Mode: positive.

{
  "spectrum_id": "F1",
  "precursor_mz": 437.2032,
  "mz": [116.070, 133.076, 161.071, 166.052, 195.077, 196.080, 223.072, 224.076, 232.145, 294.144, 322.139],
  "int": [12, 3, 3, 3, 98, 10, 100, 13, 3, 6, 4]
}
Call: Ion formula probably C20H29N4O7+. Retention 2.5 min.
Fragment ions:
- 223.072 C10H11N2O4+
- 195.077 C9H11N2O3+
- 116.070 C5H10NO2+

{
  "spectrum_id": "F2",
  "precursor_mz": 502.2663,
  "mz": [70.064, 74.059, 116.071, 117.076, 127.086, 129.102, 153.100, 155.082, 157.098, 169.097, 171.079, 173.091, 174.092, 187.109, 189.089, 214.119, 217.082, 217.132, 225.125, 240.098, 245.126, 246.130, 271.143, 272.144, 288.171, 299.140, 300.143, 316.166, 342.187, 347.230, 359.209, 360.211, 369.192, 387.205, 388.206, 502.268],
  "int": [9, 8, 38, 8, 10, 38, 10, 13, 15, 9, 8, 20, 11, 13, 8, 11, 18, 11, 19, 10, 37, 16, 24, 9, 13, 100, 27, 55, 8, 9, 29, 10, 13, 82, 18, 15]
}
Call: Ion formula probably C25H36N5O6+. Retention 2.6 min.
Fragment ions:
- 502.268 C25H36N5O6+ (precursor)
- 387.205 C20H27N4O4+
- 369.192 C20H25N4O3+
- 359.209 C19H27N4O3+
- 347.230 C15H31N4O5+
- 316.166 C17H22N3O3+
- 299.140 C17H19N2O3+
- 288.171 C16H22N3O2+
- 272.144 C20H18N+
- 245.126 C9H17N4O4+
- 240.098 C10H14N3O4+
- 225.125 C11H17N2O3+
- 214.119 C9H16N3O3+
- 187.109 C8H15N2O3+
- 174.092 C11H12NO+
- 169.097 C8H13N2O2+
- 157.098 C7H13N2O2+
- 155.082 C7H11N2O2+
- 129.102 C6H13N2O+
- 127.086 C6H11N2O+
- 116.071 C5H10NO2+

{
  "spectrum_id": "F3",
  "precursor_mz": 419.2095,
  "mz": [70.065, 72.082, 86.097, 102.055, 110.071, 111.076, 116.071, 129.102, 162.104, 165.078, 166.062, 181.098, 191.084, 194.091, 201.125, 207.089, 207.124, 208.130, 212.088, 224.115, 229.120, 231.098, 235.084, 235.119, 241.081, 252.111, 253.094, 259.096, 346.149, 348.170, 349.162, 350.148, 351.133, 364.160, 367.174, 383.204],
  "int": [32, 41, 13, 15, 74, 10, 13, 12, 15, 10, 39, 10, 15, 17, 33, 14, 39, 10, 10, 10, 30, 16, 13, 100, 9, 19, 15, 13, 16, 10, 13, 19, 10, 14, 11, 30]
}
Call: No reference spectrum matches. Formula: undetermined. By mass alone: 116.071 C5H10NO2+, 110.071 C5H8N3+, 102.055 C4H8NO2+, 86.097 C5H12N+, 72.082 C4H10N+, 70.065 C4H8N+. Commonly read as 110.071 (histidine immonium), 70.065 (proline immonium), though other structures fit. Retention 2.6 min.

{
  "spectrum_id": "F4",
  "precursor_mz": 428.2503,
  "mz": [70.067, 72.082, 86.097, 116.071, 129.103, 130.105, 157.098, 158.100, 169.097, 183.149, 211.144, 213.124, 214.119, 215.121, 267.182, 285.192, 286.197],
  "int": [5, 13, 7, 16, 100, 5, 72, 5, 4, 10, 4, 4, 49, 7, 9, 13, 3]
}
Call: Tentatively CC(C)C(NC(=O)CN)C(=O)NCC(=O)NC(C(=O)N1CCCC1C(=O)O)C(C)C or a related isomer (C19H33N5O6, [M+H]+). Class: Polypeptides. Retention 2.7 min.
Possible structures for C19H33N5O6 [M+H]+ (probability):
- CC(C)C(NC(=O)CN)C(=O)NCC(=O)NC(C(=O)N1CCCC1C(=O)O)C(C)C 61%
- something else 39%
Fragment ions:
- 285.192 C13H25N4O3+
- 214.119 C9H16N3O3+
- 213.124 C10H17N2O3+
- 183.149 C10H19N2O+
- 157.098 C7H13N2O2+
- 129.103 C6H13N2O+
- 116.071 C5H10NO2+
- 86.097 C5H12N+
- 72.082 C4H10N+

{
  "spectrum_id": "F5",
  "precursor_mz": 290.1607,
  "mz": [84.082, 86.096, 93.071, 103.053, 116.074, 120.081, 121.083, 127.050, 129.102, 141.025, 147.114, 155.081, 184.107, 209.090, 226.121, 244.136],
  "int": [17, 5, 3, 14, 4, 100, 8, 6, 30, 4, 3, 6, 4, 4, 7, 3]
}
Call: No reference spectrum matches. Formula: undetermined. By mass alone: 86.096 C5H12N+. Retention 2.7 min.

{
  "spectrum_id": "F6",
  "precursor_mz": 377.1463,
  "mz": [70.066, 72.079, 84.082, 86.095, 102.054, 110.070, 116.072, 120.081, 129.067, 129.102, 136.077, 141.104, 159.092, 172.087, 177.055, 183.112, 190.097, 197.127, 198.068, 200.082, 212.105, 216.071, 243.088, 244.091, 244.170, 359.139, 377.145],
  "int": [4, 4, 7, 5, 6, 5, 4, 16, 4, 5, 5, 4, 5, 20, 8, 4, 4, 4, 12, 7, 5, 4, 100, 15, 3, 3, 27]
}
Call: Likely Riboflavin, Cc1cc2nc3c(=O)[nH]c(=O)nc-3n(CC(O)C(O)C(O)CO)c2cc1C (C17H20N4O6, [M+H]+). Class: Pteridines and derivatives. Retention 2.8 min.
Possible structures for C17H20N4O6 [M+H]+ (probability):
- Riboflavin, Cc1cc2nc3c(=O)[nH]c(=O)nc-3n(CC(O)C(O)C(O)CO)c2cc1C 87%
- something else 13%
Fragment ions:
- 377.145 C17H21N4O6+ (precursor)
- 200.082 C11H10N3O+
- 198.068 C13H10O2+•
- 177.055 C10H9O3+
- 172.087 C10H10N3+
- 159.092 C10H11N2+
- 136.077 C8H10NO+
- 129.102 C6H13N2O+
- 120.081 C8H10N+
- 116.072 C5H10NO2+

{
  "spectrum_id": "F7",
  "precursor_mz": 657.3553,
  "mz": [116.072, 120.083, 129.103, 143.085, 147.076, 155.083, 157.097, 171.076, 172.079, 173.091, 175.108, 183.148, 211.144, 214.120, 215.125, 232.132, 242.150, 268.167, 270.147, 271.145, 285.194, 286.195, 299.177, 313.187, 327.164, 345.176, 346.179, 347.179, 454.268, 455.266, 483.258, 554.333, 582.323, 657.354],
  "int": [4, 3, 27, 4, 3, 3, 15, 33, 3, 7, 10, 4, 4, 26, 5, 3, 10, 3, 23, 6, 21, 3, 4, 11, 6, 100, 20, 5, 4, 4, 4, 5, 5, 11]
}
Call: Ion formula probably C28H49N8O10+. Retention 2.9 min.
Fragment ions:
- 657.354 C28H49N8O10+ (precursor)
- 554.333 C25H44N7O7+
- 483.258 C21H35N6O7+
- 327.164 C9H23N6O7+
- 299.177 C18H23N2O2+
- 271.145 C16H19N2O2+
- 242.150 C11H20N3O3+
- 214.120 C9H16N3O3+
- 175.108 C7H15N2O3+
- 171.076 C7H11N2O3+
- 157.097 C7H13N2O2+
- 143.085 C11H11+
- 129.103 C6H13N2O+

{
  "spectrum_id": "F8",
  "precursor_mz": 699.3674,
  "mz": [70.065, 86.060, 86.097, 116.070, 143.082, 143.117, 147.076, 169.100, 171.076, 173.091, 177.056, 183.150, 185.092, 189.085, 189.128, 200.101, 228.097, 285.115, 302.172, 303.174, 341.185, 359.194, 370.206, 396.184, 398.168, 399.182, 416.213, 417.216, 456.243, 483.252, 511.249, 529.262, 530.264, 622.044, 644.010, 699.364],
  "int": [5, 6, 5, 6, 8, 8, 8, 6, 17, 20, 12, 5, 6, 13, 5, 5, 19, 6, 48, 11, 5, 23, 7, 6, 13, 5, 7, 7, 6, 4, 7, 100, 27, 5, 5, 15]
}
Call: Ion formula probably C30H51N8O11+. Another ion of the same compound would help confirm this. Retention 2.9 min.
Fragment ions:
- 699.364 C30H51N8O11+ (precursor)
- 511.249 C17H35N8O10+
- 456.243 C15H34N7O9+
- 399.182 C23H27O6+
- 396.184 C12H26N7O8+
- 370.206 C11H28N7O7+
- 341.185 C16H21N8O+
- 228.097 C7H12N6O3+•
- 189.128 C13H17O+
- 185.092 C8H13N2O3+
- 183.150 C10H19N2O+
- 177.056 C10H9O3+
- 171.076 C7H11N2O3+
- 147.076 C5H11N2O3+
- 143.082 C6H11N2O2+
- 116.070 C5H10NO2+
- 86.097 C5H12N+
- 86.060 C4H8NO+
- 70.065 C4H8N+

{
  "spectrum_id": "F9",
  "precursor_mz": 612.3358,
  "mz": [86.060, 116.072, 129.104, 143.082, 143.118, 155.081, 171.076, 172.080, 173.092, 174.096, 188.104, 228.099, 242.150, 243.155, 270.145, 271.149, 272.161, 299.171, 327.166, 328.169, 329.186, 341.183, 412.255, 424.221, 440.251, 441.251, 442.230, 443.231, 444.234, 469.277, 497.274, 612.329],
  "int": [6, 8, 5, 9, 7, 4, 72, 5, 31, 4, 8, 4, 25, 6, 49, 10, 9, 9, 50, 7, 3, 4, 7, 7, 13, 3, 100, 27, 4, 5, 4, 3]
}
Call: Ion formula probably C27H46N7O9+. Retention 3.0 min.
Fragment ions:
- 469.277 C21H37N6O6+
- 442.230 C19H32N5O7+
- 440.251 C20H34N5O6+
- 424.221 C19H30N5O6+
- 272.161 C12H22N3O4+
- 270.145 C12H20N3O4+
- 242.150 C11H20N3O3+
- 188.104 C7H14N3O3+
- 173.092 C7H13N2O3+
- 171.076 C7H11N2O3+
- 143.118 C7H15N2O+
- 143.082 C6H11N2O2+
- 116.072 C5H10NO2+
- 86.060 C4H8NO+

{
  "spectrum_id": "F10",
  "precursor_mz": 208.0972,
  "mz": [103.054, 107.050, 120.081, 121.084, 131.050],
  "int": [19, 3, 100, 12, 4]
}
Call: Likely N-acetylphenylalanine, CC(=O)NC(Cc1ccccc1)C(=O)O (C11H13NO3, [M+H]+). Retention 3.0 min.
Possible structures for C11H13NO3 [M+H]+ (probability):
- N-acetylphenylalanine, CC(=O)NC(Cc1ccccc1)C(=O)O 90%
- something else 10%
Fragment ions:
- 120.081 C8H10N+ phenylalanine immonium
- 103.054 C8H7+

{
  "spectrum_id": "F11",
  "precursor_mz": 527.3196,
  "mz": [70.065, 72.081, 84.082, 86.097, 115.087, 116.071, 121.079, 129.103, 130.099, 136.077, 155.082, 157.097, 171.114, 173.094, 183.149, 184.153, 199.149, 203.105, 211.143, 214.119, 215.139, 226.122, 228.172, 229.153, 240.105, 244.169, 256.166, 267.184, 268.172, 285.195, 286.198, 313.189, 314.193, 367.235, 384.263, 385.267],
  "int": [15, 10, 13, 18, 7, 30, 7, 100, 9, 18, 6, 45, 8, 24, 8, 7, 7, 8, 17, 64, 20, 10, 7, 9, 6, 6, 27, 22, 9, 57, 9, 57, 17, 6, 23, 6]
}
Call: Ion C24H43N6O7+, likely [M+H]+ of C24H42N6O7; structure open. Retention 3.0 min.
Possible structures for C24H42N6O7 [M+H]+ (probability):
- CC(C)C(NC(=O)CN)C(=O)NCC(=O)NC(C(=O)NC(C(=O)N1CCCC1C(=O)O)C(C)C)C(C)C (in silico) 15%
- something else 85%
Fragment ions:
- 367.235 C18H31N4O4+
- 267.184 C15H25NO3+•
- 256.166 C12H22N3O3+
- 228.172 C11H22N3O2+
- 215.139 C10H19N2O3+
- 214.119 C9H16N3O3+
- 211.143 C9H17N5O+•
- 203.105 C9H11N6+
- 199.149 C15H19+
- 183.149 C10H19N2O+
- 173.094 C7H13N2O3+
- 171.114 C8H15N2O2+
- 157.097 C7H13N2O2+
- 155.082 C7H11N2O2+
- 136.077 C8H10NO+
- 129.103 C6H13N2O+
- 116.071 C5H10NO2+
- 115.087 C5H11N2O+
- 86.097 C5H12N+
- 84.082 C5H10N+
- 72.081 C4H10N+
- 70.065 C4H8N+

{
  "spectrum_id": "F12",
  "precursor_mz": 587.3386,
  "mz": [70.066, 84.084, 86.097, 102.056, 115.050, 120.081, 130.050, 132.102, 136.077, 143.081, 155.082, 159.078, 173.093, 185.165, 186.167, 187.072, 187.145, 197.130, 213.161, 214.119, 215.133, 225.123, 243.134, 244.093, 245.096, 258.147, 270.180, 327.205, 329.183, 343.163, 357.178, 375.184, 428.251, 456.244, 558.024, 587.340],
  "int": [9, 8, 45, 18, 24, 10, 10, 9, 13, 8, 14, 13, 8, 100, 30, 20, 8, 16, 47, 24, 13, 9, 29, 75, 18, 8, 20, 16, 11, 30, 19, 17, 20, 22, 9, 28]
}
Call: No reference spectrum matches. Formula: undetermined. By mass alone: 155.082 C7H11N2O2+, 143.081 C6H11N2O2+, 130.050 C5H8NO3+, 120.081 C8H10N+, 86.097 C5H12N+, 70.066 C4H8N+. Commonly read as 86.097 (leucine or isoleucine immonium), though other structures fit. Retention 3.0 min.

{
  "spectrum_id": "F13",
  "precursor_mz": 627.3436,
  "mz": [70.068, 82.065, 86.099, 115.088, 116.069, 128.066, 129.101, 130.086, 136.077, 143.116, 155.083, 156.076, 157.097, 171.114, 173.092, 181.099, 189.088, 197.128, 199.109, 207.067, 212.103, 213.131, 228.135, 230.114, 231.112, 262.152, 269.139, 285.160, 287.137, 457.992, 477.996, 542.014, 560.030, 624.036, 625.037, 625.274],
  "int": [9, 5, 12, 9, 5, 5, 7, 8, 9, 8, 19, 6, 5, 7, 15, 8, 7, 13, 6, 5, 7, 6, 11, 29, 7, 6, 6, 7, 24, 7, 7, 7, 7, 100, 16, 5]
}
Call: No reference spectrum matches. Formula: undetermined. By mass alone: 173.092 C7H13N2O3+, 82.065 C5H8N+. Retention 3.0 min.

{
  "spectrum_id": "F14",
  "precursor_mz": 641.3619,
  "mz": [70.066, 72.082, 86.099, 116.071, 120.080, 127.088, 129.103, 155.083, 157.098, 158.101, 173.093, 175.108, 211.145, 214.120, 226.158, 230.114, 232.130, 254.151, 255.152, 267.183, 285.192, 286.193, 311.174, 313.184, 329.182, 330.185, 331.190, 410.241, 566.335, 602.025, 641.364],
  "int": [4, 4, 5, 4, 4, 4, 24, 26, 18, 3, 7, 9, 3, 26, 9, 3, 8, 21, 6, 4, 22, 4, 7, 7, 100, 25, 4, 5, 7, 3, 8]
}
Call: Tentatively CC(C)C(NC(=O)CN)C(=O)NCC(=O)NC(C(=O)N1CCCC1C(=O)NCC(=O)NC(C(=O)NCC(=O)O)C(C)C)C(C)C or a related isomer (C28H48N8O9, [M+H]+). Class: Polypeptides. Retention 3.1 min.
Possible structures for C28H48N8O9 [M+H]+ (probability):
- CC(C)C(NC(=O)CN)C(=O)NCC(=O)NC(C(=O)N1CCCC1C(=O)NCC(=O)NC(C(=O)NCC(=O)O)C(C)C)C(C)C 59%
- something else 41%
Fragment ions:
- 641.364 C28H49N8O9+ (precursor)
- 313.184 C9H25N6O6+
- 311.174 C15H19N8+
- 254.151 C12H20N3O3+
- 232.130 C9H18N3O4+
- 214.120 C9H16N3O3+
- 175.108 C7H15N2O3+
- 173.093 C7H13N2O3+
- 157.098 C7H13N2O2+
- 129.103 C6H13N2O+
- 116.071 C5H10NO2+
- 70.066 C4H8N+

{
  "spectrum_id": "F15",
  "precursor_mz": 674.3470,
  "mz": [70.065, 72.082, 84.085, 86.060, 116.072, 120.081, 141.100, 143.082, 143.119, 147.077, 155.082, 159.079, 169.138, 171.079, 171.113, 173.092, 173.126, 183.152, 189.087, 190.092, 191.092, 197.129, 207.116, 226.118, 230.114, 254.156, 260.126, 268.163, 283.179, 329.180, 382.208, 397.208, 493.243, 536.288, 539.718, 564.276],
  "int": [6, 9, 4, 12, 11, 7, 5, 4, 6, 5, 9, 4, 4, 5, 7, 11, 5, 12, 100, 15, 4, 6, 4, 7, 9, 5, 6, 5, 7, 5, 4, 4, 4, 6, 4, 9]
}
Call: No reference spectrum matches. Formula: undetermined. By mass alone: 173.092 C7H13N2O3+, 171.113 C8H15N2O2+, 155.082 C7H11N2O2+, 147.077 C5H11N2O3+, 120.081 C8H10N+, 86.060 C4H8NO+, 70.065 C4H8N+. Retention 3.2 min.

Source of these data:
Source: Acinonyx jubatus
MS platform: maXis
Treatment: beef-only diet
Material: feces
Method: C18 UHPLC, maXis Q-TOF, positive mode
Extract: 50% methanol
Data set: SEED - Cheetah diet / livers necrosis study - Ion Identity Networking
Keywords: cheetah, liver, diet, food, fecal
